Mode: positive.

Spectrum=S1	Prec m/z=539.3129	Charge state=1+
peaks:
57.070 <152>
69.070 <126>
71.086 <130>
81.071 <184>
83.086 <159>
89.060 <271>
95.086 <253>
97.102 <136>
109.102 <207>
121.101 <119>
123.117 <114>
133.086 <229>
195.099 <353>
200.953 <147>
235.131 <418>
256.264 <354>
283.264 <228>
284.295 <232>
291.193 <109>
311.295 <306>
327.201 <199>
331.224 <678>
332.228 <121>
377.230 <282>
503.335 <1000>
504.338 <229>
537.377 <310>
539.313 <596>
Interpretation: Neutral losses: HCl to 503.335. Low-mass fragments fit 123.117 C9H15+, 121.101 C9H13+, 109.102 C8H13+, 97.102 C7H13+, 95.086 C7H11+, 89.060 C4H9O2+, 83.086 C6H11+, 81.071 C6H9+, 71.086 C5H11+, 69.070 C5H9+, 57.070 C4H9+. No confident formula. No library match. Retention time: 735 s.

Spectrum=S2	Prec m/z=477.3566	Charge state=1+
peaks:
57.071 <45> (C4H9+)
67.055 <27> (C5H7+)
69.071 <53> (C5H9+)
71.086 <28> (C5H11+)
81.071 <60> (C6H9+)
83.086 <55> (C6H11+)
93.070 <20> (C7H9+)
95.086 <93> (C7H11+)
97.065 <24> (C6H9O+)
97.102 <44> (C7H13+)
107.086 <29> (C8H11+)
109.102 <73> (C8H13+)
111.117 <32> (C8H15+)
121.102 <41> (C9H13+)
123.081 <24> (C8H11O+)
123.117 <52> (C9H15+)
133.101 <24> (C10H13+)
135.117 <37> (C10H15+)
149.133 <21> (C11H17+)
183.063 <26> (C7H12NaO4+)
209.115 <21> (C10H18NaO3+)
211.094 <32> (C9H16NaO4+)
213.094 <26>
257.175 <65> (C14H25O4+)
283.263 <73> (C18H35O2+)
475.339 <60>
475.376 <22>
477.355 <1000> (C27H50NaO5+ precursor)
Interpretation: Best ion formula, uncertain: C27H50NaO5+. This ion alone may not settle the call. Retention time: 738 s.

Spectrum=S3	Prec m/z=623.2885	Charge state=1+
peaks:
95.086 <34> (C7H11+)
435.218 <81>
436.225 <85> (C25H30N3O4+)
449.198 <109>
449.234 <82>
450.241 <38>
451.248 <51>
463.213 <505>
464.219 <103> (C26H30N3O5+)
477.229 <174> (C30H29N4O2+)
478.234 <88> (C27H32N3O5+)
479.243 <48>
491.245 <75>
507.239 <47> (C31H31N4O3+)
509.218 <92> (C30H29N4O4+)
523.234 <81> (C31H31N4O4+)
523.275 <100> (C32H35N4O3+)
524.242 <71> (C33H34NO5+ (loss of C3H5N3O))
535.234 <64> (C32H31N4O4+ (loss of C4H8O2))
535.273 <49> (C33H35N4O3+ (loss of C3H4O3))
538.294 <109> (C33H38N4O3+•)
547.273 <48> (C34H35N4O3+ (loss of C2H4O3))
548.276 <41>
550.259 <118> (C35H36NO5+ (loss of CH3N3O))
563.265 <41> (C34H35N4O4+ (loss of C2H4O2))
564.274 <491>
565.278 <159>
623.287 <1000> (C36H39N4O6+ precursor)
Interpretation: Best ion formula, uncertain: C36H39N4O6+. Likely class: Tetrapyrroles and derivatives. Retention time: 736 s.

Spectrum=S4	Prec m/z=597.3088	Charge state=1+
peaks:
59.061 <23> (C2H7N2+)
67.055 <14> (C5H7+)
69.070 <25> (C5H9+)
81.071 <35> (C6H9+)
83.086 <23> (C6H11+)
93.070 <16> (C7H9+)
95.086 <32> (C7H11+)
107.086 <15> (C8H11+)
109.102 <36> (C8H13+)
123.117 <16> (C9H15+)
133.101 <20> (C10H13+)
137.096 <18> (C9H13O+)
283.263 <18>
307.227 <20> (C19H31O3+)
504.249 <15> (C29H34N3O5+ (loss of C6H7N))
507.240 <18> (C31H31N4O3+ (loss of C4H10O2))
524.279 <21> (C34H38NO4+ (loss of CH3N3O))
533.255 <26> (C33H33N4O3+ (loss of C2H8O2))
535.269 <18> (C33H35N4O3+ (loss of C2H6O2))
536.275 <23>
539.265 <119> (C32H35N4O4+ (loss of C3H6O))
540.269 <49>
563.266 <24> (C34H35N4O4+ (loss of CH6O))
564.269 <37>
565.281 <99> (C34H37N4O4+ (loss of CH4O))
566.287 <54> (C34H38N4O4+•)
595.292 <30>
597.307 <1000> (C35H41N4O5+ precursor)
Interpretation: Best ion formula, uncertain: C35H41N4O5+. Retention time: 739 s.

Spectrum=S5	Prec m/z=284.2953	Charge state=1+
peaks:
57.071 <38> (C4H9+)
67.055 <8> (C5H7+)
69.071 <11> (C5H9+)
71.072 <10>
71.075 <8>
71.086 <17> (C5H11+)
80.949 <13>
81.071 <11> (C6H9+)
83.086 <10> (C6H11+)
85.102 <11> (C6H13+)
88.076 <10> (C4H10NO+)
89.060 <37>
95.086 <16> (C7H11+)
97.102 <8> (C7H13+)
99.081 <76> (C6H11O+)
102.092 <9> (C5H12NO+)
107.086 <8> (C8H11+)
109.102 <13> (C8H13+)
116.144 <28> (C7H18N+)
121.101 <8> (C9H13+)
133.086 <23>
186.222 <99> (C12H28N+ (loss of C6H10O))
187.225 <14>
198.222 <10> (C13H28N+ (loss of C5H10O))
251.201 <9>
268.979 <11>
282.279 <7>
284.295 <1000> (C18H38NO+ precursor)
Interpretation: C18H38NO+; most likely C18H37NO as [M+H]+. No structure assigned. Retention time: 738 s.

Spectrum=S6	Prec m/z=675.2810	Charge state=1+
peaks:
69.071 <74> (C5H9+)
81.070 <69> (C6H9+)
95.086 <99> (C7H11+)
97.102 <63> (C7H13+)
109.102 <92> (C8H13+)
284.295 <95>
455.221 <63>
482.457 <104>
501.226 <72>
529.258 <108>
565.282 <181>
566.285 <64>
572.239 <89>
573.247 <148> (C33H34N4NaO4+)
584.240 <323>
585.246 <187>
587.264 <435>
588.270 <426>
589.274 <105>
593.277 <74>
601.241 <179> (C34H34N4NaO5+ (loss of C3H6O2))
602.245 <67>
615.258 <127> (C35H36N4NaO5+ (loss of C2H4O2))
616.262 <65>
643.254 <180> (C36H36N4NaO6+ (loss of CH4O))
644.257 <66>
647.284 <84> (C36H40N4NaO6+ (loss of CO))
675.280 <1000> (C37H40N4NaO7+ precursor)
Interpretation: C37H40N4NaO7+; most likely C37H40N4O7 as [M+Na]+. No structure assigned. This ion alone may not settle the call. Retention time: 739 s.

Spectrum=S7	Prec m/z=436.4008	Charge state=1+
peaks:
55.055 <70> (C4H7+)
57.071 <993> (C4H9+)
59.050 <534> (C3H7O+)
67.055 <79> (C5H7+)
69.071 <187> (C5H9+)
71.086 <1000> (C5H11+)
81.071 <132> (C6H9+)
83.086 <162> (C6H11+)
85.102 <777> (C6H13+)
89.060 <219>
95.086 <216> (C7H11+)
97.102 <144> (C7H13+)
99.117 <155> (C7H15+)
109.102 <190> (C8H13+)
111.117 <94> (C8H15+)
113.133 <93> (C8H17+)
117.091 <240> (C6H13O2+)
121.101 <127> (C9H13+)
123.081 <93> (C8H11O+)
123.117 <99> (C9H15+)
133.086 <145>
151.148 <74> (C11H19+)
169.195 <73> (C12H25+)
227.237 <118> (C15H31O+)
239.149 <239>
285.279 <221>
419.373 <203> (C24H51O5+ (loss of NH3))
420.376 <79>
Interpretation: [M+NH4]+ of C24H50O5; a weak lead is CCCCCCCCCCCCOCC(C)OCC(C)OCC(C)OCC(C)O or something close to it. Likely class: Organooxygen compounds. Retention time: 741 s.
Structure candidates for C24H50O5 [M+NH4]+, most likely first: CCCCCCCCCCCCOCC(C)OCC(C)OCC(C)OCC(C)O, p=53%; 2-[2-[2-(2-dodecoxypropoxy)propoxy]propoxy]propan-1-ol, CCCCCCCCCCCCOC(C)COC(C)COC(C)COC(C)CO, p=21%; other, p=26%

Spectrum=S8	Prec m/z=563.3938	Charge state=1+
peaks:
55.055 <18> (C4H7+)
57.071 <40> (C4H9+)
67.055 <29> (C5H7+)
69.071 <45> (C5H9+)
71.086 <41> (C5H11+)
81.071 <68> (C6H9+)
83.086 <52> (C6H11+)
89.060 <26>
95.086 <69> (C7H11+)
97.102 <33> (C7H13+)
107.086 <20> (C8H11+)
109.101 <49> (C8H13+)
111.081 <17> (C7H11O+)
111.117 <20> (C8H15+)
121.102 <28> (C9H13+)
123.081 <19> (C8H11O+)
123.117 <30> (C9H15+)
133.101 <20> (C10H13+)
135.117 <24> (C10H15+)
195.123 <25> (C8H19O5+)
223.131 <17> (C11H20NaO3+)
227.164 <19> (C13H23O3+)
229.143 <29> (C12H21O4+)
429.297 <22> (C25H42NaO4+)
529.349 <18>
561.373 <84>
561.413 <19>
563.392 <1000> (C31H56NaO7+ precursor)
Interpretation: C31H56NaO7+; most likely C31H56O7 as [M+Na]+. No structure assigned. This ion alone may not settle the call. Retention time: 737 s.

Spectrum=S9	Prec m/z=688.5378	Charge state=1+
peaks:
57.071 <143> (C4H9+)
60.045 <323> (C2H6NO+)
67.055 <135> (C5H7+)
69.071 <196> (C5H9+)
71.086 <117> (C5H11+)
81.071 <214> (C6H9+)
83.086 <250> (C6H11+)
89.060 <102>
95.086 <276> (C7H11+)
97.102 <266> (C7H13+)
107.086 <125> (C8H11+)
109.102 <221> (C8H13+)
111.117 <108> (C8H15+)
123.117 <116> (C9H15+)
125.096 <249> (C8H13O+)
171.102 <148> (C9H15O3+)
189.112 <213> (C9H17O4+)
227.128 <437> (C12H19O4+)
266.284 <224> (C18H36N+)
284.295 <1000> (C18H38NO+)
285.298 <121>
326.306 <121> (C20H40NO2+)
397.222 <259>
460.327 <615> (C24H46NO7+)
461.331 <122>
483.369 <421> (C28H51O6+)
484.373 <130>
688.539 <157> (C38H74NO9+ precursor)
Interpretation: Best ion formula, uncertain: C38H74NO9+. Retention time: 734 s.
Structure candidates for C38H73NO9 [M+H]+, most likely first: alpha-glucuronyl ceramide, CCCCCCCCCCCCCCCC(O)C(COC1OC(C(=O)O)C(O)C(O)C1O)NC(=O)CCCCCCCCCCCCC, p=45%; other, p=55%

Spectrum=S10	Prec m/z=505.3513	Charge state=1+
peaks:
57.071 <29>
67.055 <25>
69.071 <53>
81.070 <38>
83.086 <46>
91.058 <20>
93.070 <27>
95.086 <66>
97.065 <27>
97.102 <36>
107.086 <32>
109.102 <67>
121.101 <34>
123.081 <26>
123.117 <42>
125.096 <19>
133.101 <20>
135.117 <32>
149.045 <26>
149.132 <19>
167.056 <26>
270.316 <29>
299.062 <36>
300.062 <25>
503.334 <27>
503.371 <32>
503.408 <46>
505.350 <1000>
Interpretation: Low-mass fragments fit 149.132 C11H17+, 135.117 C10H15+, 133.101 C10H13+, 123.117 C9H15+, 121.101 C9H13+, 109.102 C8H13+, 107.086 C8H11+, 97.102 C7H13+, 97.065 C6H9O+, 95.086 C7H11+, 93.070 C7H9+, 83.086 C6H11+, 81.070 C6H9+, 69.071 C5H9+, 67.055 C5H7+, 57.071 C4H9+. No confident formula. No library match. Retention time: 738 s.

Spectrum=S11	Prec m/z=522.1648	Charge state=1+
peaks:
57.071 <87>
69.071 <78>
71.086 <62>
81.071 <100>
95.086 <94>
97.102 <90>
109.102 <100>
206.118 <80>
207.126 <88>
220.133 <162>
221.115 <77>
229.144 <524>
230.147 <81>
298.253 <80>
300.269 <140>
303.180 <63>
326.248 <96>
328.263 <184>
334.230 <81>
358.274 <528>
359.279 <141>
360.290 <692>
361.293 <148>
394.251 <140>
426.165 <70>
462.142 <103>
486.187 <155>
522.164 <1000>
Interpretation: Neutral losses: HCl to 486.187, C2H4O2 to 462.142. Low-mass fragments fit 109.102 C8H13+, 97.102 C7H13+, 95.086 C7H11+, 81.071 C6H9+, 71.086 C5H11+, 69.071 C5H9+, 57.071 C4H9+. No confident formula. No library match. Retention time: 740 s.

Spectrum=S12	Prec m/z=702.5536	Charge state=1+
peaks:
60.045 <323> (C2H6NO+)
69.071 <68> (C5H9+)
81.071 <113> (C6H9+)
83.086 <75> (C6H11+)
85.029 <113> (C4H5O2+)
89.060 <142>
95.086 <143> (C7H11+)
97.102 <95> (C7H13+)
102.055 <69> (C4H8NO2+)
109.102 <91> (C8H13+)
113.024 <135> (C5H5O3+)
133.086 <70>
155.034 <133> (C7H7O4+)
172.060 <70> (C7H10NO4+)
173.045 <126> (C7H9O5+)
254.284 <83> (C17H36N+)
266.284 <161> (C18H36N+)
284.295 <1000> (C18H38NO+)
285.298 <131>
326.306 <126> (C20H40NO2+)
355.070 <65>
367.308 <63>
438.321 <74>
456.332 <73> (C25H46NO6+)
474.343 <360> (C25H48NO7+)
475.347 <85>
512.505 <154> (C32H66NO3+)
702.552 <146> (C39H76NO9+ precursor)
Interpretation: Best ion formula, uncertain: C39H76NO9+. Retention time: 739 s.

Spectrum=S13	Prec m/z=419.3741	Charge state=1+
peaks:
57.071 <1000> (C4H9+)
59.050 <469> (C3H7O+)
69.071 <90> (C5H9+)
71.086 <927> (C5H11+)
80.948 <87>
81.071 <99> (C6H9+)
83.086 <102> (C6H11+)
85.102 <653> (C6H13+)
90.977 <85>
95.086 <116> (C7H11+)
97.065 <48> (C6H9O+)
97.102 <87> (C7H13+)
99.117 <76> (C7H15+)
107.086 <57> (C8H11+)
109.102 <103> (C8H13+)
111.117 <56> (C8H15+)
117.091 <164> (C6H13O2+)
121.101 <69> (C9H13+)
123.081 <57> (C8H11O+)
123.117 <60> (C9H15+)
149.023 <88>
158.964 <59>
215.128 <109>
216.923 <110>
226.952 <61>
227.237 <60> (C15H31O+)
285.279 <65> (C18H37O2+)
389.306 <51>
Interpretation: [M+H]+ of C24H50O5; a weak lead is CCCCCCCCCCCCOCC(C)OCC(C)OCC(C)OCC(C)O or something close to it. Likely class: Organooxygen compounds. Retention time: 741 s.
Structure candidates for C24H50O5 [M+H]+, most likely first: CCCCCCCCCCCCOCC(C)OCC(C)OCC(C)OCC(C)O, p=52%; 2-[2-[2-(2-dodecoxypropoxy)propoxy]propoxy]propan-1-ol, CCCCCCCCCCCCOC(C)COC(C)COC(C)COC(C)CO, p=20%; other, p=28%

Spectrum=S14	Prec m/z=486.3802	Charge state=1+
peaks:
55.055 <272> (C4H7+)
57.071 <373> (C4H9+)
67.055 <289> (C5H7+)
69.071 <637> (C5H9+)
71.086 <268> (C5H11+)
81.071 <924> (C6H9+)
83.086 <611> (C6H11+)
93.070 <363> (C7H9+)
95.086 <1000> (C7H11+)
97.102 <643> (C7H13+)
99.081 <258> (C6H11O+)
107.086 <504> (C8H11+)
109.102 <895> (C8H13+)
111.081 <286> (C7H11O+)
119.086 <281> (C9H11+)
121.102 <505> (C9H13+)
123.081 <316> (C8H11O+)
123.117 <638> (C9H15+)
125.096 <408> (C8H13O+)
133.101 <351> (C10H13+)
135.117 <475> (C10H15+)
137.133 <306> (C10H17+)
139.112 <280> (C9H15O+)
147.117 <425> (C11H15+)
149.133 <340> (C11H17+)
175.097 <327> (C8H15O4+)
203.128 <276> (C10H19O4+)
221.042 <367>
Interpretation: C27H52NO6+; most likely C27H48O6 as [M+NH4]+. No structure assigned. Retention time: 735 s.

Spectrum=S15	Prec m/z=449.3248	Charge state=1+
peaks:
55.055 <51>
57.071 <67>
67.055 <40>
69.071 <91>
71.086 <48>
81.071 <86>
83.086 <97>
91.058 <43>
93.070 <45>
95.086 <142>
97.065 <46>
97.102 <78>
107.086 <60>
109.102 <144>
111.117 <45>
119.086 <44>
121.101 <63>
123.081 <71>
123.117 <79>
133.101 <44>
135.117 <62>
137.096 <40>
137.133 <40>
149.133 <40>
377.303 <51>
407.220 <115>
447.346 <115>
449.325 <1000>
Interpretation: Low-mass fragments fit 149.133 C11H17+, 137.133 C10H17+, 135.117 C10H15+, 133.101 C10H13+, 123.117 C9H15+, 121.101 C9H13+, 119.086 C9H11+, 111.117 C8H15+, 109.102 C8H13+, 107.086 C8H11+, 97.102 C7H13+, 97.065 C6H9O+, 95.086 C7H11+, 93.070 C7H9+, 83.086 C6H11+, 81.071 C6H9+, 71.086 C5H11+, 69.071 C5H9+, 67.055 C5H7+, 57.071 C4H9+, 55.055 C4H7+. No confident formula. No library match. Retention time: 739 s.

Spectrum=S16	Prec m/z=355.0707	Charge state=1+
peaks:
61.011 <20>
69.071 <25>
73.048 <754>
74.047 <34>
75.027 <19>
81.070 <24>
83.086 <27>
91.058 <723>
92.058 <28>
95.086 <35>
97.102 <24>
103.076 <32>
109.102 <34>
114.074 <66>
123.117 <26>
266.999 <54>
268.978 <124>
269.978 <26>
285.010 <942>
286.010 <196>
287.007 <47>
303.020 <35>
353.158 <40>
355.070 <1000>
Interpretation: Reads as siloxane background ion. Retention time: 739 s.

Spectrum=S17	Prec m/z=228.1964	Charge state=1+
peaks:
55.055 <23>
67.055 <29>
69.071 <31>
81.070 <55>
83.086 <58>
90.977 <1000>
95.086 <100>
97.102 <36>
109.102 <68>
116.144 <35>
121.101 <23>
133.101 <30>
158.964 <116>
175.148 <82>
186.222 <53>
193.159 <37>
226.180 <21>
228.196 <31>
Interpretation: The ion is C13H26NO2+. Some main peaks are unassigned, so the spectrum may be mixed. Retention time: 742 s.

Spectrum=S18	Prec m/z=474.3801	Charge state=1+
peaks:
57.071 <337> (C4H9+)
64.978 <240>
69.071 <502> (C5H9+)
71.086 <214> (C5H11+)
81.071 <466> (C6H9+)
83.086 <399> (C6H11+)
95.086 <548> (C7H11+)
97.065 <260> (C6H9O+)
97.102 <266> (C7H13+)
107.086 <283> (C8H11+)
109.102 <601> (C8H13+)
111.081 <228> (C7H11O+)
111.117 <204> (C8H15+)
113.060 <222> (C6H9O2+)
121.101 <340> (C9H13+)
123.117 <413> (C9H15+)
129.091 <339> (C7H13O2+)
133.101 <228> (C10H13+)
135.117 <302> (C10H15+)
149.132 <201> (C11H17+)
171.102 <197> (C9H15O3+)
189.112 <1000> (C9H17O4+)
200.952 <353>
243.159 <235> (C13H23O4+)
269.248 <275> (C17H33O2+)
333.279 <288>
361.156 <361>
417.219 <314>
Interpretation: C26H52NO6+; most likely C26H48O6 as [M+NH4]+. No structure assigned. Retention time: 742 s.

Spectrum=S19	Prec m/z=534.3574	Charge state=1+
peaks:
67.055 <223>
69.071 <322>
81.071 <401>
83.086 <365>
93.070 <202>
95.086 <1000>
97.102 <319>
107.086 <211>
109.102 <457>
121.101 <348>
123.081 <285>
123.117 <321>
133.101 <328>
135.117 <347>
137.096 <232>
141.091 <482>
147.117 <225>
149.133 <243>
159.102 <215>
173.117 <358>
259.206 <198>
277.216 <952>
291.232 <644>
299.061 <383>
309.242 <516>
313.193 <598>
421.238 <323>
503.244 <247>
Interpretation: Low-mass fragments fit 149.133 C11H17+, 147.117 C11H15+, 135.117 C10H15+, 133.101 C10H13+, 123.117 C9H15+, 121.101 C9H13+, 109.102 C8H13+, 107.086 C8H11+, 97.102 C7H13+, 95.086 C7H11+, 93.070 C7H9+, 83.086 C6H11+, 81.071 C6H9+, 69.071 C5H9+, 67.055 C5H7+. No confident formula. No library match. Retention time: 741 s.

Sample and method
Listed for the study as a whole: Synechococcus, environmental samples
Instrument: Q Exactive HF-X
Preparation in this study: Solid-phase extracted (PPL) marine DOM samples; LC-MS/MS on Q Exactive HF-X, positive ionisation, MS2 acquisition.
Method: positive mode, MS2, Q Exactive HF-X
Title: DOM Interlab-LCMS 2021 - lab 18
